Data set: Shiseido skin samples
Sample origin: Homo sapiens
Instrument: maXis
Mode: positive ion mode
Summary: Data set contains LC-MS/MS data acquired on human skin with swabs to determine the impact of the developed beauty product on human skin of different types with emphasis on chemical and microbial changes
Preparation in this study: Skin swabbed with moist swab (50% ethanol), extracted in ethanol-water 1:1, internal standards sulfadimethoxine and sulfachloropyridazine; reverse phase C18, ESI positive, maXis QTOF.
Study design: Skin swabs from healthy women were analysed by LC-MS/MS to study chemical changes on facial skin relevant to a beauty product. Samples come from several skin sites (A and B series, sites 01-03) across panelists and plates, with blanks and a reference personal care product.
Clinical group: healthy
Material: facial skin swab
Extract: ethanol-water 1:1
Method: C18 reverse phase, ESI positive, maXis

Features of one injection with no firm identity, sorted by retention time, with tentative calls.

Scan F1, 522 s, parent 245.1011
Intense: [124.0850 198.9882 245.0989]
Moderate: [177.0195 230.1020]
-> Tentative composition C10H14N4NaO2+.

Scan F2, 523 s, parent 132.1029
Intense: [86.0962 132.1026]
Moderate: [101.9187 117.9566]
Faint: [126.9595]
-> Ion C6H14NO2+, likely [M+H]+ of C6H13NO2; structure open.
Ranked candidates for C6H13NO2 [M+H]+: 0.30 Isoleucine, CCC(C)C(N)C(=O)O; 0.05 Leucine, CC(C)CC(N)C(=O)O; 0.65 not listed
Fragment ions: 86.0962 = C5H12N+ (CH2O2 lost); 132.1026 = precursor

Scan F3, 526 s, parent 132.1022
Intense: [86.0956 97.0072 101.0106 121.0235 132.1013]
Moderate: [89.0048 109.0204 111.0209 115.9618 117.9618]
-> Ion C6H14NO2+, likely [M+H]+ of C6H13NO2; structure open. Some main peaks are unassigned, so the spectrum may be mixed.

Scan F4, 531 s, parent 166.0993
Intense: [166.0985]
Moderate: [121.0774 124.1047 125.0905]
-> Tentative composition C8H12N3O+. A better scan would help confirm this.

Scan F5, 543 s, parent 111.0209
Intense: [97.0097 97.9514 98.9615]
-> Tentative composition C2H8O3P+.

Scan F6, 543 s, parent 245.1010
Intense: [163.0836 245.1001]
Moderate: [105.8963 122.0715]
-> Tentative composition C10H14N4NaO2+.
Ranked candidates for C10H14N4O2 [M+Na]+: 0.11 3-Isobutyl-1-methylxanthine, CC(C)Cn1c(=O)n(C)c(=O)c2[nH]cnc21; 0.89 not listed
Fragment ions: 122.0715 = C6H8N3+; 163.0836 = C7H12N2NaO+ (C3H2N2O lost); 245.1001 = precursor

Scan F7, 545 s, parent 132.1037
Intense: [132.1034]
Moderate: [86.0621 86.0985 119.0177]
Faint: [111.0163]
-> Composition C6H14NO2+; not identified further. A better scan would help confirm this.

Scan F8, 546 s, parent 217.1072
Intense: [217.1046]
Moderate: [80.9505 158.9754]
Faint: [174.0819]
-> Reads as inorganic or metal-containing ion. A better scan would help confirm this.

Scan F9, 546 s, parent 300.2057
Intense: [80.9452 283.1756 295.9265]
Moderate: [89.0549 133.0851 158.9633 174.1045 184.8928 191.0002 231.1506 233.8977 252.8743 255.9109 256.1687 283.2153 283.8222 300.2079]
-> Not annotated.

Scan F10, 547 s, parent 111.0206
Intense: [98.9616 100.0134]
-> Tentative composition C2H8O3P+. A better scan would help confirm this.

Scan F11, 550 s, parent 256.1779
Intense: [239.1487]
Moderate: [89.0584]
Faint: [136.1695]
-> [M+NH4]+ of C10H22O6, probably pentaethylene glycol, OCCOCCOCCOCCOCCO. A better scan would help confirm this.
Ranked candidates for C10H22O6 [M+NH4]+: 0.78 pentaethylene glycol, OCCOCCOCCOCCOCCO; 0.22 not listed
Fragment ions: 89.0584 = C4H9O2+; 239.1487 = C10H23O6+ (NH3 lost)

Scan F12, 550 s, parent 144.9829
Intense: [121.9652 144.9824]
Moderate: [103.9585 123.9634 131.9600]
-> Tentative composition C5H2N2NaS+. A better scan would help confirm this. Some main peaks are unassigned, so the spectrum may be mixed.

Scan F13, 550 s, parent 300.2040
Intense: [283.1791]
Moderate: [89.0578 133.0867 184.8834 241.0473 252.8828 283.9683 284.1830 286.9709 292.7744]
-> Tentative composition C12H30NO7+. A better scan would help confirm this.

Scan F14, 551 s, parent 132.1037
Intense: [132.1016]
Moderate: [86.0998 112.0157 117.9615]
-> Tentative composition C6H14NO2+. A better scan would help confirm this.

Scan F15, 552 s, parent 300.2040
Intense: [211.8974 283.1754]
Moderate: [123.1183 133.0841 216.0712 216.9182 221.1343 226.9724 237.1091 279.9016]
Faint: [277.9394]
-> Tentative composition C12H30NO7+. A better scan would help confirm this.
